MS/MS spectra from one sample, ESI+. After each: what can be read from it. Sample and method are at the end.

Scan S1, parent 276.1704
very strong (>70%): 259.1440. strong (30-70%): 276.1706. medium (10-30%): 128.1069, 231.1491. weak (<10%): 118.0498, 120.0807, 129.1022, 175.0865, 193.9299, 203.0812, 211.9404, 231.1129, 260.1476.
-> Best ion formula, uncertain: C15H22N3O2+. Elutes at 0.8 min.
Possible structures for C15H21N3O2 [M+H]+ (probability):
  3-(4-aminobutyl)-6-benzylpiperazine-2,5-dione, NCCCCC1NC(=O)C(Cc2ccccc2)NC1=O 28%
  other 72%
Peak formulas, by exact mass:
  276.1706: precursor
  259.1440: C15H19N2O2+
  231.1491: C14H19N2O+
  231.1129: C13H15N2O2+
  203.0812: C11H11N2O2+
  175.0865: C10H11N2O+
  129.1022: C6H13N2O+
  128.1069: C7H14NO+
  120.0807: C8H10N+

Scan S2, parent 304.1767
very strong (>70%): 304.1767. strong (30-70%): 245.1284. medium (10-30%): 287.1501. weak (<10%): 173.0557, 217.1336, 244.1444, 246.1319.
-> [M+H]+ of C15H21N5O2; probably N=C(N)NCCCC1NC(=O)C(Cc2ccccc2)NC1=O or a near isomer. Class: Carboxylic acids and derivatives. Elutes at 0.8 min.
Possible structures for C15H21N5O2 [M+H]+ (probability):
  N=C(N)NCCCC1NC(=O)C(Cc2ccccc2)NC1=O 73%
  other 27%
Peak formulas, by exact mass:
  304.1767: precursor
  287.1501: C15H19N4O2+
  245.1284: C14H17N2O2+
  244.1444: C14H18N3O+
  217.1336: C13H17N2O+

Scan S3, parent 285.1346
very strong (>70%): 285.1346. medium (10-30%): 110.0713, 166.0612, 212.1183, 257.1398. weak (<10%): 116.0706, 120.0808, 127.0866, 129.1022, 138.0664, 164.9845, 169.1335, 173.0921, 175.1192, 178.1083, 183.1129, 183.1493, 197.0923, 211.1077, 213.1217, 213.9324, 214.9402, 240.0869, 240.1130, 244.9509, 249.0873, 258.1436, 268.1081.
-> [M+H]+ of C15H16N4O2; a weak lead is CYCLO(-HIS-PHE), O=C1NC(Cc2cnc[nH]2)C(=O)NC1Cc1ccccc1 or something close to it. Class: Carboxylic acids and derivatives. Elutes at 0.8 min.
Possible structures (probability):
  CYCLO(-HIS-PHE), O=C1NC(Cc2cnc[nH]2)C(=O)NC1Cc1ccccc1 as [M+H]+ 63%
  Phe-his, NC(Cc1ccccc1)C(=O)NC(Cc1cnc[nH]1)C(=O)O as [M+H-H2O]+ 7%
  other 30%
Peak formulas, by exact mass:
  285.1346: precursor
  268.1081: C15H14N3O2+
  257.1398: C14H17N4O+
  240.1130: C14H14N3O+
  212.1183: C13H14N3+
  166.0612: C7H8N3O2+
  138.0664: C6H8N3O+
  127.0866: C6H11N2O+
  120.0808: C8H10N+
  116.0706: C5H10NO2+
  110.0713: C5H8N3+

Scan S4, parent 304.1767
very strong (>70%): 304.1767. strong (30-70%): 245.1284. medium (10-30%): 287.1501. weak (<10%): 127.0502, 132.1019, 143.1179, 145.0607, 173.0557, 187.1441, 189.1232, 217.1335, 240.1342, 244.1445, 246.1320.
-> [M+H]+ of C15H21N5O2; a weak lead is N=C(N)NCCCC1NC(=O)C(Cc2ccccc2)NC1=O or something close to it. Class: Carboxylic acids and derivatives. Elutes at 1.0 min.
Possible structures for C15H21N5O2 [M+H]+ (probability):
  N=C(N)NCCCC1NC(=O)C(Cc2ccccc2)NC1=O 63%
  other 37%
Peak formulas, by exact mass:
  304.1767: precursor
  287.1501: C15H19N4O2+
  245.1284: C14H17N2O2+
  244.1445: C14H18N3O+
  217.1335: C13H17N2O+
  187.1441: C9H19N2O2+
  143.1179: C7H15N2O+
  132.1019: C6H14NO2+
  127.0502: C5H7N2O2+

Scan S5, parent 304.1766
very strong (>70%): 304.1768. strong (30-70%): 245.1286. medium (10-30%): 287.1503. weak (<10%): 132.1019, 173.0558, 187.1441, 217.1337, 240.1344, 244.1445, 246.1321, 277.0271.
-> [M+H]+ of C15H21N5O2; a weak lead is N=C(N)NCCCC1NC(=O)C(Cc2ccccc2)NC1=O or something close to it. Class: Carboxylic acids and derivatives. Elutes at 1.0 min.
Possible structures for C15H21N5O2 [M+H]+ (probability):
  N=C(N)NCCCC1NC(=O)C(Cc2ccccc2)NC1=O 63%
  other 37%
Peak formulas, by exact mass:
  304.1768: precursor
  287.1503: C15H19N4O2+
  245.1286: C14H17N2O2+
  244.1445: C14H18N3O+
  217.1337: C13H17N2O+
  187.1441: C9H19N2O2+
  132.1019: C6H14NO2+

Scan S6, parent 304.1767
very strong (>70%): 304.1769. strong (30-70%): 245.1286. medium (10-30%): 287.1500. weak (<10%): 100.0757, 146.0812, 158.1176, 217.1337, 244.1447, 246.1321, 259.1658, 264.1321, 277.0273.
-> [M+H]+ of C15H21N5O2; a weak lead is N=C(N)NCCCC1NC(=O)C(Cc2ccccc2)NC1=O or something close to it. Class: Carboxylic acids and derivatives. Elutes at 1.2 min.
Possible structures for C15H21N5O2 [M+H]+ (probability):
  N=C(N)NCCCC1NC(=O)C(Cc2ccccc2)NC1=O 64%
  other 36%
Peak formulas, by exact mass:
  304.1769: precursor
  287.1500: C15H19N4O2+
  245.1286: C14H17N2O2+
  244.1447: C14H18N3O+
  217.1337: C13H17N2O+
  158.1176: C8H16NO2+
  100.0757: C5H10NO+

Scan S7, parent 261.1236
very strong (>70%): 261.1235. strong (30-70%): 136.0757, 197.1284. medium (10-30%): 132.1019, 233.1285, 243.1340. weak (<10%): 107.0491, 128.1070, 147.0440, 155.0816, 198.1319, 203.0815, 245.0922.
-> The ion is C14H17N2O3+. Elutes at 1.4 min.

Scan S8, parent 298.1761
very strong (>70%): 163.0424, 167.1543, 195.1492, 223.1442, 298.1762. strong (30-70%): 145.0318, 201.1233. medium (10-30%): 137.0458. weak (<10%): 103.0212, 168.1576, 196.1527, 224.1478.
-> Best ion formula, uncertain: C14H24N3O4+. Elutes at 1.4 min.
Peak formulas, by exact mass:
  298.1762: precursor
  223.1442: C12H19N2O2+
  201.1233: C9H17N2O3+
  195.1492: C11H19N2O+
  167.1543: C10H19N2+

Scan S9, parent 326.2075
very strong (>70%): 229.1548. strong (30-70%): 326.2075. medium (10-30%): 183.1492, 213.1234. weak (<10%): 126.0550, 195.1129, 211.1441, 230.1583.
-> [M+H]+ of C16H27N3O4; a weak lead is Pro-Pro-Ile, CCC(C)C(NC(=O)C1CCCN1C(=O)C1CCCN1)C(=O)O or something close to it. Class: Polypeptides. Elutes at 1.5 min.
Possible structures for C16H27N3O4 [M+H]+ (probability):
  Pro-Ile-Pro, CCC(C)C(NC(=O)C1CCCN1)C(=O)N1CCCC1C(=O)O 20%
  Pro-Pro-Ile, CCC(C)C(NC(=O)C1CCCN1C(=O)C1CCCN1)C(=O)O 11%
  Pro-Leu-Pro, CC(C)CC(NC(=O)C1CCCN1)C(=O)N1CCCC1C(=O)O 8%
  Pro-Pro-Leu, CC(C)CC(NC(=O)C1CCCN1C(=O)C1CCCN1)C(=O)O 5%
  other 56%
Peak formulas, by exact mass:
  326.2075: precursor
  229.1548: C11H21N2O3+
  213.1234: C10H17N2O3+
  211.1441: C11H19N2O2+
  195.1129: C10H15N2O2+
  183.1492: C10H19N2O+
  126.0550: C6H8NO2+

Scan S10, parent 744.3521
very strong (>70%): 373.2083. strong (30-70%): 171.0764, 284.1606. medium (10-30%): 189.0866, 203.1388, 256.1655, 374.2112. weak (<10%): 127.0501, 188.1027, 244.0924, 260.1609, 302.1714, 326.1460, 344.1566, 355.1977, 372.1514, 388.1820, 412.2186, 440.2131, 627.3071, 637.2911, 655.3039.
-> Best ion formula, uncertain: C30H50N9O13+. Elutes at 1.5 min.
Peak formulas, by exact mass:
  655.3039: C27H43N8O11+
  302.1714: C13H24N3O5+
  284.1606: C13H22N3O4+
  260.1609: C11H22N3O4+
  256.1655: C12H22N3O3+
  244.0924: C9H14N3O5+
  203.1388: C9H19N2O3+
  189.0866: C7H13N2O4+
  188.1027: C7H14N3O3+
  171.0764: C7H11N2O3+
  127.0501: C5H7N2O2+

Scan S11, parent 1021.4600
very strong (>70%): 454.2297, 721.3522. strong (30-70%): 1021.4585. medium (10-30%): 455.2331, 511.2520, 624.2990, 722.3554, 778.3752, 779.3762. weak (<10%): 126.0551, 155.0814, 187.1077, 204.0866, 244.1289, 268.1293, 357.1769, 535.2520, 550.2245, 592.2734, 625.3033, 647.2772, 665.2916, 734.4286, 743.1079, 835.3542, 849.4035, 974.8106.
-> By mass alone: 155.0814 C7H11N2O2+, 126.0551 C6H8NO2+. Elutes at 1.7 min.

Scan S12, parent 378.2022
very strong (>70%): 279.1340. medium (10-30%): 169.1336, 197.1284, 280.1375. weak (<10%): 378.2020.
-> [M+H]+ of C19H27N3O5; a weak lead is Val-Pro-Tyr, CC(C)C(N)C(=O)N1CCCC1C(=O)NC(Cc1ccc(O)cc1)C(=O)O or something close to it. Class: Carboxylic acids and derivatives. Elutes at 1.7 min.
Possible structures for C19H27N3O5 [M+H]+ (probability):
  Val-Pro-Tyr, CC(C)C(N)C(=O)N1CCCC1C(=O)NC(Cc1ccc(O)cc1)C(=O)O 64%
  other 36%
Peak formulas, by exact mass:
  378.2020: precursor
  279.1340: C14H19N2O4+
  197.1284: C10H17N2O2+
  169.1336: C9H17N2O+

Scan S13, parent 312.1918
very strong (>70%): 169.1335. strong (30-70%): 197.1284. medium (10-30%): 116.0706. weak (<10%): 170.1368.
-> [M+H]+ of C15H25N3O4; a weak lead is Pro-Val-Pro, CC(C)C(NC(=O)C1CCCN1)C(=O)N1CCCC1C(=O)O or something close to it. Class: Carboxylic acids and derivatives. Elutes at 1.8 min.
Possible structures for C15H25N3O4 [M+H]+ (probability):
  Pro-Val-Pro, CC(C)C(NC(=O)C1CCCN1)C(=O)N1CCCC1C(=O)O 30%
  Val-pro-pro, CC(C)C(N)C(=O)N1CCCC1C(=O)N1CCCC1C(=O)O 11%
  other 59%
Peak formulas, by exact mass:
  197.1284: C10H17N2O2+
  169.1335: C9H17N2O+
  116.0706: C5H10NO2+

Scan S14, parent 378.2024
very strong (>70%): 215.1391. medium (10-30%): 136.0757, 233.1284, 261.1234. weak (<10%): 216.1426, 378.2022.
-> [M+H]+ of C19H27N3O5; probably Tyr-Pro-Val, CC(C)C(NC(=O)C1CCCN1C(=O)C(N)Cc1ccc(O)cc1)C(=O)O or a near isomer. Class: Carboxylic acids and derivatives. Elutes at 1.9 min.
Possible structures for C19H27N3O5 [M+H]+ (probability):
  Tyr-Pro-Val, CC(C)C(NC(=O)C1CCCN1C(=O)C(N)Cc1ccc(O)cc1)C(=O)O 74%
  other 26%
Peak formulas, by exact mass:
  378.2022: precursor
  261.1234: C14H17N2O3+
  233.1284: C13H17N2O2+
  215.1391: C10H19N2O3+
  136.0757: C8H10NO+

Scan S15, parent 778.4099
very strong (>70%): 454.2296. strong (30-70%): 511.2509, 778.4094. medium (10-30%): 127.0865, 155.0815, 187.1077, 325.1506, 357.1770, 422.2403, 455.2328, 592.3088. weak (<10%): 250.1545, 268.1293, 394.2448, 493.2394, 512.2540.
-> Best ion formula, uncertain: C35H56N9O11+. Elutes at 2.1 min.
Possible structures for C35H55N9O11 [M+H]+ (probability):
  CC(C)CC(NC(=O)C1CCCN1C(=O)CN)C(=O)NCC(=O)N1CCCC1C(=O)N1CC(O)CC1C(=O)NCC(=O)N1CCCC1C(=O)NC(C)C(=O)O (in silico) 11%
  other 89%
Peak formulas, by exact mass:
  778.4094: precursor
  592.3088: C27H42N7O8+
  511.2509: C22H35N6O8+
  268.1293: C12H18N3O4+
  250.1545: C13H20N3O2+
  187.1077: C8H15N2O3+
  155.0815: C7H11N2O2+
  127.0865: C6H11N2O+

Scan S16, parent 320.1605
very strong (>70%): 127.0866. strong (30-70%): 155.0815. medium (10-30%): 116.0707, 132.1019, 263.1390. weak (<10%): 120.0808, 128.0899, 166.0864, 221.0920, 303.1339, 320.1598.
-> [M+H]+ of C16H21N3O4; probably Gly-Pro-Phe, NCC(=O)N1CCCC1C(=O)NC(Cc1ccccc1)C(=O)O or a near isomer. Class: Polypeptides. Elutes at 2.1 min.
Possible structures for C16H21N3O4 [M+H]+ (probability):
  Gly-Pro-Phe, NCC(=O)N1CCCC1C(=O)NC(Cc1ccccc1)C(=O)O 73%
  other 27%
Peak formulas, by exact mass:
  320.1598: precursor
  303.1339: C16H19N2O4+
  263.1390: C14H19N2O3+
  221.0920: C11H13N2O3+
  166.0864: C9H12NO2+
  155.0815: C7H11N2O2+
  132.1019: C6H14NO2+
  127.0866: C6H11N2O+
  120.0808: C8H10N+
  116.0707: C5H10NO2+

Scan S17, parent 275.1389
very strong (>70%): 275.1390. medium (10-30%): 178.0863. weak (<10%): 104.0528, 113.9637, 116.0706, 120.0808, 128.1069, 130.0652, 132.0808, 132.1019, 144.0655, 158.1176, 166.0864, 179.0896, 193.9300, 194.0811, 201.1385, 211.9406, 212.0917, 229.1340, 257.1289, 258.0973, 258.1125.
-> Ion C15H19N2O3+, likely [M+H]+ of C15H18N2O3; structure open. This scan alone may not settle the call. Elutes at 2.2 min.
Peak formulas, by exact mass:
  275.1390: precursor
  258.1125: C15H16NO3+
  257.1289: C15H17N2O2+
  229.1340: C14H17N2O+
  201.1385: C13H17N2+
  194.0811: C10H12NO3+
  178.0863: C10H12NO2+
  166.0864: C9H12NO2+
  144.0655: C6H10NO3+
  132.1019: C6H14NO2+
  132.0808: C9H10N+
  130.0652: C9H8N+
  128.1069: C7H14NO+
  120.0808: C8H10N+
  116.0706: C5H10NO2+

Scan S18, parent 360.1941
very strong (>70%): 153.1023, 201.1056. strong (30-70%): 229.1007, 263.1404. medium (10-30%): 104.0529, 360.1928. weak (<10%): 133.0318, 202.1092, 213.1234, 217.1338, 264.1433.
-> Ion C16H30N3O4S+, likely [M+H]+ of C16H29N3O4S; structure open. Elutes at 2.4 min.
Peak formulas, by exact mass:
  360.1928: precursor
  229.1007: C10H17N2O2S+
  217.1338: C13H17N2O+
  213.1234: C10H17N2O3+
  201.1056: C9H17N2OS+
  153.1023: C8H13N2O+
  133.0318: C5H9O2S+
  104.0529: C4H10NS+

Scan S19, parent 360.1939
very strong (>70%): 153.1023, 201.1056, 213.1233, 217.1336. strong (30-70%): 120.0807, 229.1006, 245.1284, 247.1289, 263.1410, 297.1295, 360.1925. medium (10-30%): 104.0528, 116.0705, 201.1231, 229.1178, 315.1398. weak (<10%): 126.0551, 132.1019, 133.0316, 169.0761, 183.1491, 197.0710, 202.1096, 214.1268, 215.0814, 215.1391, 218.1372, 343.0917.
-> Reads as calcium adduct ion (CaC15H32N2O5+). Elutes at 2.5 min.

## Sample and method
Organism or sample type: Mucilaginibacter sp. OK098
Mass spectrometer: Q Exactive
Preparation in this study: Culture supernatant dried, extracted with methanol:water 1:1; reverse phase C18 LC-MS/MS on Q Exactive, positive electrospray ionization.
Strain: Mucilaginibacter sp. OK098
Material: culture supernatant
Medium: R2A
Extract: methanol-water (1:1)
Method: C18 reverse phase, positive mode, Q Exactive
Dataset: Populus trees 153 microbial isolates
Tags: Populus tree, Plant-microbiome
